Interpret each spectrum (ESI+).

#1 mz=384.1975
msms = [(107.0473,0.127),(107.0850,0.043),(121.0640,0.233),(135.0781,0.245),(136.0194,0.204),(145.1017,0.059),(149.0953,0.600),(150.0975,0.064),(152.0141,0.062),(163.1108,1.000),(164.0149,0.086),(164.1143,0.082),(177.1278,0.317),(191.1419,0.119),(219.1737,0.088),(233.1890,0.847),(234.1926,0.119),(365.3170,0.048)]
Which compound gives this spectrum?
Low-mass fragments fit 163.1108 C11H15O+, 149.0953 C10H13O+, 121.0640 C8H9O+. Retention 7.1 min.

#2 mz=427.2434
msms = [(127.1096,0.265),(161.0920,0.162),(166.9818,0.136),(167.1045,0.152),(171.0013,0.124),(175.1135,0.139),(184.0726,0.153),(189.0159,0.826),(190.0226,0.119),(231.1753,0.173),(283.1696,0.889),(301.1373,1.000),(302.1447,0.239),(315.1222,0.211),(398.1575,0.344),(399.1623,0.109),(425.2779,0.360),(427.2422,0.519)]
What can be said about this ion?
Tentative composition C24H36NaO5+. Retention 7.4 min.

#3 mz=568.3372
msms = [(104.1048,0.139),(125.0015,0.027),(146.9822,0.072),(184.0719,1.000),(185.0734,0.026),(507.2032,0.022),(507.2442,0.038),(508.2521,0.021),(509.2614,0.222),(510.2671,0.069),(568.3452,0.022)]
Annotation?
Tentative composition C28H52NNaO7P+. A better scan would help confirm this. Retention 6.0 min.
Peak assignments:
509.2614: C25H43NaO7P+ (C3H9N lost)

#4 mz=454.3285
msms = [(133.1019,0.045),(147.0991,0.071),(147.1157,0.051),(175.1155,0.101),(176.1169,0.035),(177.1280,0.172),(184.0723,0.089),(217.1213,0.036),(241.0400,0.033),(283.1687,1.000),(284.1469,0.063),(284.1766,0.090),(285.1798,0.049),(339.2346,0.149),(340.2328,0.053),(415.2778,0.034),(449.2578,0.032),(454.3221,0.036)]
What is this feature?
Tentative composition C22H49NO6P+. A better scan would help confirm this. Retention 5.6 min.

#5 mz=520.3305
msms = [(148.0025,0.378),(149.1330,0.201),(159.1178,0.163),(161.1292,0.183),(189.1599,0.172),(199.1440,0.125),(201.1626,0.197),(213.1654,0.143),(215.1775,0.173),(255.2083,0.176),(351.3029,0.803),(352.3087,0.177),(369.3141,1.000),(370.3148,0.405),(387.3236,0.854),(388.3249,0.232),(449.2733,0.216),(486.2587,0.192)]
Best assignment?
No confident match or formula. Retention 5.2 min.

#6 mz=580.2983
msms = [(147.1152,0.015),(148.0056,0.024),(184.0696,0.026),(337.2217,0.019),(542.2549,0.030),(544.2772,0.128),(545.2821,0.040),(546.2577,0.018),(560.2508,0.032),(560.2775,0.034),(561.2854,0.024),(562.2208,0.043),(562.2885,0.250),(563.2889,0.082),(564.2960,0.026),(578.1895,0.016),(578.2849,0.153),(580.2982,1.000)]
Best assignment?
Losses from the precursor: 2 H2O to 544.2772. Low-mass fragments fit 147.1152 C11H15+. Retention 5.3 min.

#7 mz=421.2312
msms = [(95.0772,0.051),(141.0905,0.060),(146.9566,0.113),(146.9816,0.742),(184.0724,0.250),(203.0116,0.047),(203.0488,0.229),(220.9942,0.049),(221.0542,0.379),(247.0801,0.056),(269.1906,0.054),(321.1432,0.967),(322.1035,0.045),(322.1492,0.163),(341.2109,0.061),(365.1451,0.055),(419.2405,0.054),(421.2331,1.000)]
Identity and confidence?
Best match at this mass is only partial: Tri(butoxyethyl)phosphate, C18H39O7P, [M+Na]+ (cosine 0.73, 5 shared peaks). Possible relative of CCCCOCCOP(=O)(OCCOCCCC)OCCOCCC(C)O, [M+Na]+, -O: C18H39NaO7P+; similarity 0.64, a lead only. Low-mass fragments fit 141.0905 C8H13O2+. Retention 6.2 min.

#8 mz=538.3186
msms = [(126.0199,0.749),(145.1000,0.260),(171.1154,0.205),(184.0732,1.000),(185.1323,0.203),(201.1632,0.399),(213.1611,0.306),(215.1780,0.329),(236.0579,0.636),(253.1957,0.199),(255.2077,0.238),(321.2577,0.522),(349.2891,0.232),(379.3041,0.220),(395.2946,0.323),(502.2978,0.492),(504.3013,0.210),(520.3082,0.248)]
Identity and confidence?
Low-mass fragments fit 171.1154 C13H15+, 145.1000 C11H13+. Retention 5.0 min.

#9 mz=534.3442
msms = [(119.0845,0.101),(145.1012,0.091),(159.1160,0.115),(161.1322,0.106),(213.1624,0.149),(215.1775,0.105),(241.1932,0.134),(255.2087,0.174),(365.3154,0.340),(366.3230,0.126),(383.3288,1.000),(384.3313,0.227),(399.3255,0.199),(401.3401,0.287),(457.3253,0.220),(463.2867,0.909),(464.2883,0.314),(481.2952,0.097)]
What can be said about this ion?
Tentative composition C27H52NO7S+. Retention 5.4 min.

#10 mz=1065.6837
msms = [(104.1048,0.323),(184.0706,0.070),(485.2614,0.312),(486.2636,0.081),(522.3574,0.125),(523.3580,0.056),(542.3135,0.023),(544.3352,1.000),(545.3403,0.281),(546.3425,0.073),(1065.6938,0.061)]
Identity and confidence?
Composition C52H104N2NaO14P2+; not identified further. Some main peaks are unassigned, so the spectrum may be mixed. Retention 6.1 min.

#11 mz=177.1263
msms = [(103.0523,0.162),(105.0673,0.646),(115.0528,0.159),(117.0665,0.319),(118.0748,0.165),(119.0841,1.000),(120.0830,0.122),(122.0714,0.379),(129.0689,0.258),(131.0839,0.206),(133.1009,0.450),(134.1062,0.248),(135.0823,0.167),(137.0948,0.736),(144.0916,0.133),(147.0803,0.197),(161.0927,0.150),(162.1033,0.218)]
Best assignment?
Tentative composition C12H17O+. Retention 7.0 min.
Peak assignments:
115.0528: C9H7+ (C3H10O lost)
119.0841: C9H11+ (C3H6O lost)
122.0714: C8H10O+•
129.0689: C10H9+ (C2H8O lost)
131.0839: C10H11+ (C2H6O lost)
133.1009: C10H13+ (C2H4O lost)
137.0948: C9H13O+ (C3H4 lost)
144.0916: C11H12+•
147.0803: C10H11O+ (C2H6 lost)
162.1033: C11H14O+•

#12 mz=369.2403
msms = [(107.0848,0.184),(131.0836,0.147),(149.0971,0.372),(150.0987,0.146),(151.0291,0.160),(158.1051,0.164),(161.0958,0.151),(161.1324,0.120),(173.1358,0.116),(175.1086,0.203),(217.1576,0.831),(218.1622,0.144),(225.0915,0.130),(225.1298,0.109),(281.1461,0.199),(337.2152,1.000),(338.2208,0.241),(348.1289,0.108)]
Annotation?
Composition C24H33O3+; not identified further. A better scan would help confirm this. Retention 6.7 min.

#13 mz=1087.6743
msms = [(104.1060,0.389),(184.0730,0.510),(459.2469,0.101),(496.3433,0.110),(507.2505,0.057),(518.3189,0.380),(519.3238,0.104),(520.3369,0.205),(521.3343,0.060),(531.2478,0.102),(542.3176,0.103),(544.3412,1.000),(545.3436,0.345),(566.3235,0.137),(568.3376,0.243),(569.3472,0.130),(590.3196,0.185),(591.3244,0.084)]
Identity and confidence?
Composition C56H101N2O14P2+; not identified further. Some main peaks are unassigned, so the spectrum may be mixed. Retention 5.8 min.

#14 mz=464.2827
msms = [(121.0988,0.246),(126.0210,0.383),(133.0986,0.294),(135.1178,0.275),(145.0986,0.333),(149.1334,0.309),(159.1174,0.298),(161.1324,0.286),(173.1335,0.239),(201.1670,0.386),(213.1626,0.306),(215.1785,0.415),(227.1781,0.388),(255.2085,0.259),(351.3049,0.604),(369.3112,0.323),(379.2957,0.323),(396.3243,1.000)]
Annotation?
Composition C26H42NO4S+; not identified further. Retention 5.2 min.

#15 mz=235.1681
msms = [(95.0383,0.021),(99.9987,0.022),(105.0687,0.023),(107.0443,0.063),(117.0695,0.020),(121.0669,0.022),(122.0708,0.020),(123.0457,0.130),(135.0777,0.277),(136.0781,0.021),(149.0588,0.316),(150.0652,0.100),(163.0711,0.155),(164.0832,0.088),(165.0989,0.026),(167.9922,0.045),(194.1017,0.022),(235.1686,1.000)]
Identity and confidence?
Low-mass fragments fit 117.0695 C9H9+, 105.0687 C8H9+. Retention 6.6 min.

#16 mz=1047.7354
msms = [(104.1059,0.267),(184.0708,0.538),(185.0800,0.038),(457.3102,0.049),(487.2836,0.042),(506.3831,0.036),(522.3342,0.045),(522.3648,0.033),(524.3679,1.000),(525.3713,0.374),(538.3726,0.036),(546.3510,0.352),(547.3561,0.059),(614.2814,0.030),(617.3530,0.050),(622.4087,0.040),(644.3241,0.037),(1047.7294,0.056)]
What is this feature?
Composition C52H109N2O14P2+; not identified further. Some main peaks are unassigned, so the spectrum may be mixed. Retention 6.5 min.

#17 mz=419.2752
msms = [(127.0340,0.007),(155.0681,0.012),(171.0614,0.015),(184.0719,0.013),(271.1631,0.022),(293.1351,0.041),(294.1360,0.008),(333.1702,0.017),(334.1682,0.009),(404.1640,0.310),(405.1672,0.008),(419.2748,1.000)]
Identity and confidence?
Tentative composition C23H40NaO5+. This ion alone may not settle the call. Retention 6.5 min.

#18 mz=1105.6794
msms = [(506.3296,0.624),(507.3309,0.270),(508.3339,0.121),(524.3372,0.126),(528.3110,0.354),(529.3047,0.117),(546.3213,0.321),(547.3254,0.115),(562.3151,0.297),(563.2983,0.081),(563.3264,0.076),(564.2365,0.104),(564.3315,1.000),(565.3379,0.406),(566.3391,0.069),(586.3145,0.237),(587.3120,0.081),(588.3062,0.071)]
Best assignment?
Tentative composition C58H102N2NaO12S2+. Some main peaks are unassigned, so the spectrum may be mixed. Retention 5.3 min.

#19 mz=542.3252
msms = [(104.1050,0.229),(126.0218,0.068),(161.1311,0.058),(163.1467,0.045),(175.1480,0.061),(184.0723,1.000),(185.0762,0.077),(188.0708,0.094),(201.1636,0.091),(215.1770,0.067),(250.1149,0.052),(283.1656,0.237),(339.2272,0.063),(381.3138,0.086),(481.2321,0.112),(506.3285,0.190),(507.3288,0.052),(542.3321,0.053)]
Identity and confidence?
A weak lead: LPC 20:5, C28H48NO7P, [M+H]+. Retention 5.6 min.
Peak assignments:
161.1311: C12H17+
163.1467: C12H19+
175.1480: C13H19+
184.0723: C5H15NO4P+
201.1636: C15H21+
215.1770: C16H23+
283.1656: C12H28O5P+
339.2272: C16H36O5P+
381.3138: C27H41O+

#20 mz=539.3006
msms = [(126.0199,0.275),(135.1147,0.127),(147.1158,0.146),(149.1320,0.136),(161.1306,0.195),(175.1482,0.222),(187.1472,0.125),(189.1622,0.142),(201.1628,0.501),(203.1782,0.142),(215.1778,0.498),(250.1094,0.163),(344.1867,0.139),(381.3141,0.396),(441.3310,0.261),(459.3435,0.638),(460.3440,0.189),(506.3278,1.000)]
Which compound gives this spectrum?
Tentative composition C27H48NaO7S+. A better scan would help confirm this. Retention 5.4 min.
Peak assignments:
147.1158: C11H15+
149.1320: C11H17+
161.1306: C12H17+
187.1472: C14H19+
189.1622: C14H21+
201.1628: C15H21+
203.1782: C15H23+
215.1778: C16H23+
441.3310: C27H46NaO3+ (H2O4S lost)
459.3435: C27H48NaO4+ (SO3 lost)

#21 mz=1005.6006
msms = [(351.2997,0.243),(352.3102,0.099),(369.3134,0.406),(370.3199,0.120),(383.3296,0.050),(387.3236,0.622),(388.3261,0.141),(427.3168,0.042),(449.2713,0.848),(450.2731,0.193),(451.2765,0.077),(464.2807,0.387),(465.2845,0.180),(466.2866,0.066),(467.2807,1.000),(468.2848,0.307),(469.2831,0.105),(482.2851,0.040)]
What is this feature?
Likely formula C26H46O7S ([2M+H]+, ion C52H93O14S2+). This ion alone may not settle the call. Retention 5.1 min.
Peak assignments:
369.3134: C26H41O+
370.3199: C26H42O+•
383.3296: C27H43O+
387.3236: C26H43O2+
427.3168: C28H43O3+

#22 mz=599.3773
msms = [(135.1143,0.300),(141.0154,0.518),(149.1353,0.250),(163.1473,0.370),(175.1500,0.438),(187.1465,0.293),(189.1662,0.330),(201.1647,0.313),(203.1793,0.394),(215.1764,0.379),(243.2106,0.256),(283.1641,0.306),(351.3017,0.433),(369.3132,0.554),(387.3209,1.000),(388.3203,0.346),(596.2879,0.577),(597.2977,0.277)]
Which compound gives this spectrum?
Composition C32H55O10+; not identified further. A better scan would help confirm this. Some main peaks are unassigned, so the spectrum may be mixed. Retention 5.0 min.

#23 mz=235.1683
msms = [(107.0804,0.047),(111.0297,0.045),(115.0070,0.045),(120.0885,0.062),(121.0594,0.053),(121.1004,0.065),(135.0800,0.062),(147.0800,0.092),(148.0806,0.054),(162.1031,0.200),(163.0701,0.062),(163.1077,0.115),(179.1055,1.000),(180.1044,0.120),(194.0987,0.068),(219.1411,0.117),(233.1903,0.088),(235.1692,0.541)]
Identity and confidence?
Likely formula C15H22O2 ([M+H]+, ion C15H23O2+). Retention 6.1 min.
Peak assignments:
121.1004: C9H13+
135.0800: C9H11O+
147.0800: C10H11O+ (C5H12O lost)
162.1031: C11H14O+•
179.1055: C11H15O2+ (C4H8 lost)
235.1692: C15H23O2+ precursor

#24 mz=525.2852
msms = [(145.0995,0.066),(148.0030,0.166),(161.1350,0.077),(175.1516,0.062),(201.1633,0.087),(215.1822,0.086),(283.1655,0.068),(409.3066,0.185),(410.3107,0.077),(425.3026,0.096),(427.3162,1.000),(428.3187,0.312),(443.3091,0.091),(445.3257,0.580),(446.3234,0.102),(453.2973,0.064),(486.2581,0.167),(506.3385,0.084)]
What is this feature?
Likely formula C26H46O7S ([M+Na]+, ion C26H46NaO7S+). Retention 5.2 min.
Peak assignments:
145.0995: C11H13+
161.1350: C9H21S+
201.1633: C15H21+
215.1822: C13H27S+
409.3066: C23H46NaO2S+
425.3026: C23H46NaO3S+ (C3O4 lost)
427.3162: C26H44NaO3+ (H2O4S lost)
443.3091: C26H44NaO4+ (H2O3S lost)
445.3257: C26H46NaO4+ (SO3 lost)
453.2973: C24H46NaO4S+ (C2O3 lost)

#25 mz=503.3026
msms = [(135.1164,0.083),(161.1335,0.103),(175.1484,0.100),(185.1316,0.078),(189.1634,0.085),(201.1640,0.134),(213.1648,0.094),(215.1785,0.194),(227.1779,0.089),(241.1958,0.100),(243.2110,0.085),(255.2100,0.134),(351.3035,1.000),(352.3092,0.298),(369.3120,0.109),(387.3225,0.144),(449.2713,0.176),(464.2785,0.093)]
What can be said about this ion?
Likely formula C26H46O7S ([M+H]+, ion C26H47O7S+). Some main peaks are unassigned, so the spectrum may be mixed. Retention 5.2 min.

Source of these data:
Source given for the study: animalia
MS platform: maXis
Preparation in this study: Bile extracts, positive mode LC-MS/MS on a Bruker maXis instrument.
Material: bile
Method: positive mode LC-MS/MS, maXis
Title: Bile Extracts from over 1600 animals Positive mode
Tags: Bile Acids, Animals, Bile Salts
Repository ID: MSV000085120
